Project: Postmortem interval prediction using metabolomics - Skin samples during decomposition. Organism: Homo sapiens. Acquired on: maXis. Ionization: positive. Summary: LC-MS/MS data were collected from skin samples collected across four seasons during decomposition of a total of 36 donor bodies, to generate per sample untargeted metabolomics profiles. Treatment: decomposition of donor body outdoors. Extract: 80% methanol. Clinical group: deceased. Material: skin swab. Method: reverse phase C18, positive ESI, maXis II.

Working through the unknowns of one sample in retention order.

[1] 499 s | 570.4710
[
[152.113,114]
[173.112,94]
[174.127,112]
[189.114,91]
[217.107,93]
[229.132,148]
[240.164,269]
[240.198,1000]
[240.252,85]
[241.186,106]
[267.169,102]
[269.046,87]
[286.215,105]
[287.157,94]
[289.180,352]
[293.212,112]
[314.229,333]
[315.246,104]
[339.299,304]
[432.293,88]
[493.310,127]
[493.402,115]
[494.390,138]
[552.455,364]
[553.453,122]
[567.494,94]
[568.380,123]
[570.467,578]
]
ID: Ion formula probably C33H64NO6+. A better scan would help confirm this.

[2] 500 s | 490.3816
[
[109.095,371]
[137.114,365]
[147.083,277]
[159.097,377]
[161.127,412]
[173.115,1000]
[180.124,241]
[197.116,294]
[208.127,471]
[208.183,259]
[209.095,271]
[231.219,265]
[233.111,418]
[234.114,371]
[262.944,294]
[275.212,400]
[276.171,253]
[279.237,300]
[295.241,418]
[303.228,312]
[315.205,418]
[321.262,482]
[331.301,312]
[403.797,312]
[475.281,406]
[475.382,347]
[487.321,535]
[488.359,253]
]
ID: Ion formula probably C28H53NNaO4+. This ion alone may not settle the call.

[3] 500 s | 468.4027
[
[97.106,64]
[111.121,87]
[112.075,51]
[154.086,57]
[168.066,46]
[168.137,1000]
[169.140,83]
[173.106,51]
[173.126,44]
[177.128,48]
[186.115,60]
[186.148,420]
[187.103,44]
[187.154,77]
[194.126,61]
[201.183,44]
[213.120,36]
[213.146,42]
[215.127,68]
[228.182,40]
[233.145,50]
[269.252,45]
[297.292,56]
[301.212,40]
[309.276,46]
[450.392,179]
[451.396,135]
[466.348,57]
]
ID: Ion formula probably C28H54NO4+. (p = 0.84).
Assigned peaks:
  450.392 = C28H52NO3+ (H2O lost)
  309.276 = C20H37O2+ (C8H17NO2 lost)
  215.127 = C11H19O4+
  201.183 = C12H25O2+
  186.148 = C10H20NO2+
  177.128 = C12H17O+
  168.137 = C10H18NO+
  168.066 = C8H10NO3+
  154.086 = C8H12NO2+
  112.075 = C6H10NO+

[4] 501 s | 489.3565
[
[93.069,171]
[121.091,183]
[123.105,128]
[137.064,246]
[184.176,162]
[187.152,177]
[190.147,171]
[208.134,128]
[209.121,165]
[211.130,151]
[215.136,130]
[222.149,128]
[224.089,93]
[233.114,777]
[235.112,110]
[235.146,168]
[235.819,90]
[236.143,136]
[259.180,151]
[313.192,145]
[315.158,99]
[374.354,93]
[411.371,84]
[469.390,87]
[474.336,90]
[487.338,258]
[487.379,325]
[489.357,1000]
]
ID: Ion formula probably C28H50NaO5+. A better scan would help confirm this.

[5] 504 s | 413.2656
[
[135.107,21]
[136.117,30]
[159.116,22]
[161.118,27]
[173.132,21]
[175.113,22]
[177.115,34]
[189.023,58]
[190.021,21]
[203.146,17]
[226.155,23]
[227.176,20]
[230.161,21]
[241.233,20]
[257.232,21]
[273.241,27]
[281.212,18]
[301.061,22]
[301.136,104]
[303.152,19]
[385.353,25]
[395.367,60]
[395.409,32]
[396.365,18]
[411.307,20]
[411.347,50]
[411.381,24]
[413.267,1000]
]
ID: Ion formula probably C24H38NaO4+. A better scan would help confirm this.

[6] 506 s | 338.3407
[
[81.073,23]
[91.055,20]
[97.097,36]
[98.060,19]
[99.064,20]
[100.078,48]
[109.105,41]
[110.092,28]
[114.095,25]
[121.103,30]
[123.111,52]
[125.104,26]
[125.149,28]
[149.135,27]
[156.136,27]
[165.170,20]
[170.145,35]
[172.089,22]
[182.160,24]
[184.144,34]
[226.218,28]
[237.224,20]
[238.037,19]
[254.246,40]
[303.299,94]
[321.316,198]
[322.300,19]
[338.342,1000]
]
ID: Ion formula probably C22H44NO+.

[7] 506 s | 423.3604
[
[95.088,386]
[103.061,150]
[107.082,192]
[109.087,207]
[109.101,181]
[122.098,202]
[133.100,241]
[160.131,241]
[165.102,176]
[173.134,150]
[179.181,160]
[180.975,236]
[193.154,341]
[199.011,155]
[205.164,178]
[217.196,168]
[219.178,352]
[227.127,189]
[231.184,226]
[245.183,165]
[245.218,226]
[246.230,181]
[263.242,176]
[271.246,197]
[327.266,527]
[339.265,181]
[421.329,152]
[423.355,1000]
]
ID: Low-mass fragments fit 122.098 C8H12N+.

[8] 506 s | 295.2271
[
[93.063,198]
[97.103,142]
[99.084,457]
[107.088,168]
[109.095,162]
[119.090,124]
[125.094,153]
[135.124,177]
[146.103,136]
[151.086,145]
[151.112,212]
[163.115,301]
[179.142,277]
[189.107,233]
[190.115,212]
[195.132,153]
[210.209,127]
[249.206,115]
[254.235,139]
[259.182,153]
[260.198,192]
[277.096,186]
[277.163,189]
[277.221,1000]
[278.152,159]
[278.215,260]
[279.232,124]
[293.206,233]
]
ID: Ion formula probably C18H31O3+. A better scan would help confirm this. Much of the strong signal is not assigned to this ion.

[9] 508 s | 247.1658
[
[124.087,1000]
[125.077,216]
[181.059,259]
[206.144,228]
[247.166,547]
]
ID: Ion formula probably C12H19N6+. A better scan would help confirm this. (p = 0.90).
Assigned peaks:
  247.166 = C12H19N6+ (precursor)
  124.087 = C6H10N3+ (C6H9N3 lost)

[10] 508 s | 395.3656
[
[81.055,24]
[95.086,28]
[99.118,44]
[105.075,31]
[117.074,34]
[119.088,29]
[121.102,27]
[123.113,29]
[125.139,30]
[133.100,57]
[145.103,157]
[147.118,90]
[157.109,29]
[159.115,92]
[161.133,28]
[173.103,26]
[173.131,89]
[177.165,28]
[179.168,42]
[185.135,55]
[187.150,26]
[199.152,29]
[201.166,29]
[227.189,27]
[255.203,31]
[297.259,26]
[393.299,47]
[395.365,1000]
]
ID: Ion formula probably C29H47+.

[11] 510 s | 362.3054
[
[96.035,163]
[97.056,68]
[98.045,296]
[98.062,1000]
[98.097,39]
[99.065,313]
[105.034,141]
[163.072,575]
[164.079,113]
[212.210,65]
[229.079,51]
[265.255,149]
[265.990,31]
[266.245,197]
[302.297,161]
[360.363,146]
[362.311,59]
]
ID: Ion formula probably C23H40NO2+. A better scan would help confirm this. Much of the strong signal is not assigned to this ion.

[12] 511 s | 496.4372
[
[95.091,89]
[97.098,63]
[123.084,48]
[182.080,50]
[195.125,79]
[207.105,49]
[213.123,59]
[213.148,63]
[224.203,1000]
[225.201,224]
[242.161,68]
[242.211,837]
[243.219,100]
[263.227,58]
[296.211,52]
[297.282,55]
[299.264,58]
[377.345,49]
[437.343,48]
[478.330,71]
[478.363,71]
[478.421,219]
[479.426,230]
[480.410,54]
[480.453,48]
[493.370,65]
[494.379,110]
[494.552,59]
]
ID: Ion formula probably C30H58NO4+. A better scan would help confirm this. (p = 0.82).
Assigned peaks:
  480.410 = C29H54NO4+ (CH4 lost)
  478.421 = C30H56NO3+ (H2O lost)
  377.345 = C25H45O2+ (C5H13NO2 lost)
  297.282 = C19H37O2+ (C11H21NO2 lost)
  242.211 = C14H28NO2+
  224.203 = C14H26NO+
  213.148 = C12H21O3+
  182.080 = C9H12NO3+

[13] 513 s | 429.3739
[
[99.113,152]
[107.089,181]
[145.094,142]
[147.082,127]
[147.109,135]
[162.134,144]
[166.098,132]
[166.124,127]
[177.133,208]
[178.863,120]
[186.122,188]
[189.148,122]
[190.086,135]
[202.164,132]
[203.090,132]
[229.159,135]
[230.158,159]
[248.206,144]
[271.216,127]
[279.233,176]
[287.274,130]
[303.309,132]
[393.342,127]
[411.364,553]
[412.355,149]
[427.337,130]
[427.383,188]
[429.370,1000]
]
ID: Ion formula probably C29H49O2+. A better scan would help confirm this. Much of the strong signal is not assigned to this ion.

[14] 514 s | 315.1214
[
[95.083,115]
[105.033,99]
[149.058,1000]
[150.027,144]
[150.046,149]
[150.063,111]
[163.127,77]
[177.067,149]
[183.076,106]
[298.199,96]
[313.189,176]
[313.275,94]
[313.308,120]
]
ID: Likely Diethylene glycol dibenzoate, O=C(OCCOCCOC(=O)c1ccccc1)c1ccccc1 (C18H18O5, [M+H]+). A better scan would help confirm this. (p = 0.87).
Assigned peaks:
  149.058 = C9H9O2+ (C9H10O3 lost)
  105.033 = C7H5O+ benzoyl
Structure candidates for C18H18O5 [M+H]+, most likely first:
  Diethylene glycol dibenzoate, O=C(OCCOCCOC(=O)c1ccccc1)c1ccccc1: 87%
  not listed: 13%

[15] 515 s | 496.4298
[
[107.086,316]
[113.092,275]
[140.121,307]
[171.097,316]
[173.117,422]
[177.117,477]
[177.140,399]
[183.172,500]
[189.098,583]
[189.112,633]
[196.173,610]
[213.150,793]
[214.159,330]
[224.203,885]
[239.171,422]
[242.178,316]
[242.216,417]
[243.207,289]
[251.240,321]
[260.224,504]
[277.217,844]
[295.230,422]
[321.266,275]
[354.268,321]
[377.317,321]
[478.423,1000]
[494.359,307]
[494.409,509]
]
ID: Losses from the precursor: H2O to 478.423. Low-mass fragments fit 107.086 C8H11+.
